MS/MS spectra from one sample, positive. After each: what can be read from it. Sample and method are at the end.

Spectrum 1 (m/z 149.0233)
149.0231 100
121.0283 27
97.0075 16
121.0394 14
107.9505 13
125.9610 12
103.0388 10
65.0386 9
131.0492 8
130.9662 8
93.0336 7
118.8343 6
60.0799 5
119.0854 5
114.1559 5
The ion is C8H5O3+. The spectrum may be mixed. Elutes at 7.1 min. Collision energy 25.

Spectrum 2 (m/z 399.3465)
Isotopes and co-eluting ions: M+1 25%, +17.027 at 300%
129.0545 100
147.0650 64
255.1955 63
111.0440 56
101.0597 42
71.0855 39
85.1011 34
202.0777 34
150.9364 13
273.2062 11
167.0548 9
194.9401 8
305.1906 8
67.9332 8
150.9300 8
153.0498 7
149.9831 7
Likely formula C24H46O4 ([M+H]+, ion C24H47O4+). Likely class: Fatty Acyls. Elutes at 7.2 min. Collision energy 25.
Chance of each structure for C24H46O4 [M+H]+: bis(7-methyloctyl) hexanedioate, CC(C)CCCCCCOC(=O)CCCCC(=O)OCCCCCCC(C)C, p=0.21; bis(3,5,5-trimethylhexyl) hexanedioate, CC(CCOC(=O)CCCCC(=O)OCCC(C)CC(C)(C)C)CC(C)(C)C, p=0.05; something else, p=0.74
Fragment ions: m/z 273.2062 C15H29O4+; m/z 255.1955 C15H27O3+; m/z 147.0650 C6H11O4+; m/z 129.0545 C6H9O3+; m/z 111.0440 C6H7O2+; m/z 101.0597 C5H9O2+; m/z 85.1011 C6H13+; m/z 71.0855 C5H11+

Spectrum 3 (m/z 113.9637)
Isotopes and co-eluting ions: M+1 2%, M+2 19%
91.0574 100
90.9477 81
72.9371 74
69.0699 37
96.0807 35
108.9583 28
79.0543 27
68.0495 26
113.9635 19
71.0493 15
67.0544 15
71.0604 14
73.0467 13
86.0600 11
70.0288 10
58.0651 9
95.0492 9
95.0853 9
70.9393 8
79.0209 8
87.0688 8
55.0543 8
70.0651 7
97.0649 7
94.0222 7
No confident match or formula. Elutes at 7.2 min. Collision energy 25.

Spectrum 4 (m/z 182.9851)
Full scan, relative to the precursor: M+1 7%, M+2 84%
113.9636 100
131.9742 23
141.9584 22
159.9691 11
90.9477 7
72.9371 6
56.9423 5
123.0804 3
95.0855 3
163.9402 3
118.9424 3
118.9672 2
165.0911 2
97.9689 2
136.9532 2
Reads as inorganic or metal-containing ion. Elutes at 7.2 min. Collision energy 25.

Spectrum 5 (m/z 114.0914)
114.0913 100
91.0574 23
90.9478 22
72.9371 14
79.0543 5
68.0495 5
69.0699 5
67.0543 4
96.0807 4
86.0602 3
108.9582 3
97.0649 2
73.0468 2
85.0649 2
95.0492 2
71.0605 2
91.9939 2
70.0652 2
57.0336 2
Likely formula C6H11NO ([M+H]+, ion C6H12NO+). The spectrum may be mixed. Elutes at 7.3 min. Collision energy 25.

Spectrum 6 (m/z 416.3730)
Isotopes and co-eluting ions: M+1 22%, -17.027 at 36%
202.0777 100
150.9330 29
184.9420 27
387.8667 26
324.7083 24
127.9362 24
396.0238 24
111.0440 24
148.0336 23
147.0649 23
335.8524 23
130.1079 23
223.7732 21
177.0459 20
Best ion formula, uncertain: C24H50NO4+. Much of the strong signal is not assigned to this ion. Elutes at 7.5 min. Collision energy 25.

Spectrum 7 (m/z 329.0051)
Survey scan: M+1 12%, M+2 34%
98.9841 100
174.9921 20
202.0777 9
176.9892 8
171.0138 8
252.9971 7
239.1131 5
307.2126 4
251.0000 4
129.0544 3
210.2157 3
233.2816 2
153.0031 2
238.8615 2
Best ion formula, uncertain: C9H19Cl3O4P+. What was isolated is the M+2 isotope of that ion. Elutes at 7.7 min. Collision energy 25.

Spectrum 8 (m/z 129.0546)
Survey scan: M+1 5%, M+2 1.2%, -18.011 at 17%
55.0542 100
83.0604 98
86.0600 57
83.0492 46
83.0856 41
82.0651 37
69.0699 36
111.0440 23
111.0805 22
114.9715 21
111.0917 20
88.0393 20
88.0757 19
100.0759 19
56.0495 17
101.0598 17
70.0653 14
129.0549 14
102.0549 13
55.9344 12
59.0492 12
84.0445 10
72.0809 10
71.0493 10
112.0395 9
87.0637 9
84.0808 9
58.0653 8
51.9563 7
Losses from the precursor: H2O to 111.0440, CO to 101.0598, CH2O2 to 83.0492, C2H2O3 to 55.0542. By mass alone: 111.0440 C6H7O2+, 101.0598 C5H9O2+, 88.0393 C3H6NO2+, 84.0445 C4H6NO+, 83.0604 C4H7N2+, 83.0492 C5H7O+, 71.0493 C4H7O+, 69.0699 C5H9+, 59.0492 C3H7O+, 56.0495 C3H6N+, 55.0542 C4H7+. Elutes at 7.7 min. Collision energy 25.

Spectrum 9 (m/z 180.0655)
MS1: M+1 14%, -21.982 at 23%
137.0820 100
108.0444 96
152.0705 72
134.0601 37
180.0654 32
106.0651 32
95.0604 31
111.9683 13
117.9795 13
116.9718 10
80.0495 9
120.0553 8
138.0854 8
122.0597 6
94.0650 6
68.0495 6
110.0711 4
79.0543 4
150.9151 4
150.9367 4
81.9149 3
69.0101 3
The ion is C9H10NO3+. Elutes at 7.9 min. Collision energy 25.
Chance of each structure: 2-[2-formyl-5-(hydroxymethyl)pyrrol-1-yl]propanoic acid, CC(C(=O)O)n1c(C=O)ccc1CO as [M+H-H2O]+ (in silico), p=0.13; CC1C(=O)OCc2ccc(C=O)n21 as [M+H]+, p=0.11; something else, p=0.76
Fragment ions: m/z 180.0654 C9H10NO3+ precursor; m/z 152.0705 C8H10NO2+ (CO lost); m/z 134.0601 C8H8NO+ (CH2O2 lost); m/z 122.0597 C7H8NO+ (C2H2O2 lost); m/z 108.0444 C6H6NO+ (C3H4O2 lost); m/z 106.0651 C7H8N+ (C2H2O3 lost); m/z 94.0650 C6H8N+ (C3H2O3 lost); m/z 80.0495 C5H6N+; m/z 79.0543 C6H7+; m/z 68.0495 C4H6N+

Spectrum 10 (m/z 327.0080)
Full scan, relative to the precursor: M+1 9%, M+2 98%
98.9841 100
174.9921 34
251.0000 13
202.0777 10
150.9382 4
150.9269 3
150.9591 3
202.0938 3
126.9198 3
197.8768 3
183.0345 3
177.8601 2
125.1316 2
Best ion formula, uncertain: C9H19Cl3O4P+. Elutes at 8.0 min. Collision energy 25.
Chance of each structure for C9H18Cl3O4P [M+H]+: Tris(2-chloropropyl) phosphate, CC(Cl)COP(=O)(OCC(C)Cl)OCC(C)Cl, p=0.22; Tris(1-chloro-2-propyl)phosphate, CC(CCl)OP(=O)(OC(C)CCl)OC(C)CCl, p=0.17; bis(1-chloropropan-2-yl) 2-chloropropyl phosphate, CC(Cl)COP(=O)(OC(C)CCl)OC(C)CCl, p=0.06; 1-chloropropan-2-yl bis(2-chloropropyl) phosphate, CC(Cl)COP(=O)(OCC(C)Cl)OC(C)CCl, p=0.04; Tris(3-chloropropyl) phosphate, O=P(OCCCCl)(OCCCCl)OCCCCl, p=0.04; something else, p=0.47

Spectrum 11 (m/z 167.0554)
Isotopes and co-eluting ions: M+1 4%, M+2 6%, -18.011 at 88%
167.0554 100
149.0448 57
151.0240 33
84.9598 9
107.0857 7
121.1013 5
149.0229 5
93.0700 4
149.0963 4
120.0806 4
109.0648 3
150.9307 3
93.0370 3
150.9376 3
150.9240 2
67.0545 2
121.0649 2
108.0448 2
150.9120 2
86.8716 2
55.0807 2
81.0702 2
Reads as siloxane background ion. Elutes at 8.0 min. Collision energy 25.

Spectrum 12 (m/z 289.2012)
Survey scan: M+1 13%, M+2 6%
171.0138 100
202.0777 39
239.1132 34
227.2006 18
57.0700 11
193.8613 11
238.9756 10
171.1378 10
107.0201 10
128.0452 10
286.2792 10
By mass alone: 171.1378 C10H19O2+, 57.0700 C4H9+. Elutes at 8.2 min. Collision energy 25.

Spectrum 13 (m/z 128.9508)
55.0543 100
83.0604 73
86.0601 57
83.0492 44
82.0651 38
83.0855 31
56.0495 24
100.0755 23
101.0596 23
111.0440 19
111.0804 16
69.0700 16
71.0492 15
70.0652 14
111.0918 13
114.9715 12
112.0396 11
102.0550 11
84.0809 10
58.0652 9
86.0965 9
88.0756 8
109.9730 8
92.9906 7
Unknown. The spectrum may be mixed. Elutes at 8.2 min. Collision energy 25.

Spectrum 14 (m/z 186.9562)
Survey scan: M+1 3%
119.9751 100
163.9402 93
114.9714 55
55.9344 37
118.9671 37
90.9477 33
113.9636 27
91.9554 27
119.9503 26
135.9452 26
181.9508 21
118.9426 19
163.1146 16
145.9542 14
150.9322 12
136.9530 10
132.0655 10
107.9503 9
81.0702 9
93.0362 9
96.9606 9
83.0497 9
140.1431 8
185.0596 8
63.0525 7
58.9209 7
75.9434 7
Reads as inorganic or metal-containing ion. Elutes at 8.3 min. Collision energy 25.

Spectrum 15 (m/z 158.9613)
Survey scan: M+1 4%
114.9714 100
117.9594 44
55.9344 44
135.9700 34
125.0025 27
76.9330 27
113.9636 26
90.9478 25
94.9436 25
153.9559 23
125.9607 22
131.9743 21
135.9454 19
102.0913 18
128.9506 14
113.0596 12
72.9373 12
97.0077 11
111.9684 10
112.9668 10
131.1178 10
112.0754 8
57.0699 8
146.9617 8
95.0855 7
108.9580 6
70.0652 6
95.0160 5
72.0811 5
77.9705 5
Reads as inorganic or metal-containing ion. Elutes at 8.4 min. Collision energy 25.

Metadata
Organism or sample type: Homo sapiens
Acquired on: Thermo Fisher Scientific Orbitrap Fusion
Study design: The study asks whether maternal vitamin D status relates to neuroactive metabolites in breast milk and in the stool of breastfed infants. Three mother-infant dyads with sufficient and three with deficient maternal serum vitamin D were compared by untargeted LC-MS/MS of milk and stool.
Clinical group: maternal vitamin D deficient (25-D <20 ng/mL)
Material: breast milk
Extract: methanol
Run details: vitamin d status: Low; sample source: Maternal Breast Milk MS Ionization
Title: Maternal Vitamin D Status Influences Neuroactive Metabolites in Breast Milk and Shapes the Infant Gut Metabolome
Accession: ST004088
